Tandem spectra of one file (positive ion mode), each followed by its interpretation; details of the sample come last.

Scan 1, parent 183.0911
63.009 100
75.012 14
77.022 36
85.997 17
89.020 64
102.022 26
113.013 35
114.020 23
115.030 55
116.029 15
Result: The ion is C12H11N2+. This scan alone may not settle the call. Elutes at 72 s.

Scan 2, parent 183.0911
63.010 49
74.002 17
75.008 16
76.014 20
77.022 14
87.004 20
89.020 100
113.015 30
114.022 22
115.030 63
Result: The ion is C12H11N2+. This scan alone may not settle the call. Much of the strong signal is not assigned to this ion. Elutes at 72 s.

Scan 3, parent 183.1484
53.037 29 C4H5+
63.022 100 C5H3+
64.026 25
65.037 29 C5H5+
75.023 31
77.040 24 C6H5+
89.037 66 C7H5+ (loss of C3H14N2O)
90.041 40
113.038 26
140.045 47
Result: Ion C10H19N2O+, likely [M+H]+ of C10H18N2O; structure open. This scan alone may not settle the call. Elutes at 73 s.

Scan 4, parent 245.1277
51.023 6 C4H3+
68.049 5 C4H6N+
70.065 100 C4H8N+
71.068 9
77.037 26 C6H5+
84.032 4
91.053 17 C7H7+
104.056 5
106.051 5
Result: [M+H]+ of C14H16N2O2; a weak lead is cyclo(L-Phe-D-Pro), O=C1NC(Cc2ccccc2)C(=O)N2CCCC12 or something close to it. Elutes at 76 s.
Structure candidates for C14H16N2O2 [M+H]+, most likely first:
cyclo(L-Phe-D-Pro), O=C1NC(Cc2ccccc2)C(=O)N2CCCC12, p=0.69
none of these, p=0.31

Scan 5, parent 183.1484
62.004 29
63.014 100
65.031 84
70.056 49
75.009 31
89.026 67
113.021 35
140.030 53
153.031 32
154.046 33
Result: Best ion formula, uncertain: C10H19N2O+. This scan alone may not settle the call. Much of the strong signal is not assigned to this ion. Elutes at 74 s.

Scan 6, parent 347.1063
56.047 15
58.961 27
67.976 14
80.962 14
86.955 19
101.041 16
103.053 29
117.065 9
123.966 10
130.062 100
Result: Tentative formulas, best first: C17H19N2O4S+ 0.08. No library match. Elutes at 77 s.

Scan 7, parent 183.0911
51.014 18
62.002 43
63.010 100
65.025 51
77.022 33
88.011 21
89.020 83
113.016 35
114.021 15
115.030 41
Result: The ion is C12H11N2+. This scan alone may not settle the call. Much of the strong signal is not assigned to this ion. Elutes at 71 s.

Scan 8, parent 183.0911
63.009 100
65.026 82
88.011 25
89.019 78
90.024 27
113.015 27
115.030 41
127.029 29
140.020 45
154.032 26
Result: The ion is C12H11N2+. This scan alone may not settle the call. Much of the strong signal is not assigned to this ion. Elutes at 73 s.

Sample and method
Organism or sample type: Antarctic bacteria
Instrument: Agilent QTOF
Study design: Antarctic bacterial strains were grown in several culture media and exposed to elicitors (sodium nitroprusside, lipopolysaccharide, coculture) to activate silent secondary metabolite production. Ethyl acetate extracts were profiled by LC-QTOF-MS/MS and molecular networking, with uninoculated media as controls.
Run details: medium: M2
Title: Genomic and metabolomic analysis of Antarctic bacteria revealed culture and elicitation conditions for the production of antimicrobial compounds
Keywords: Metabolome, Antarctic, Bacteria
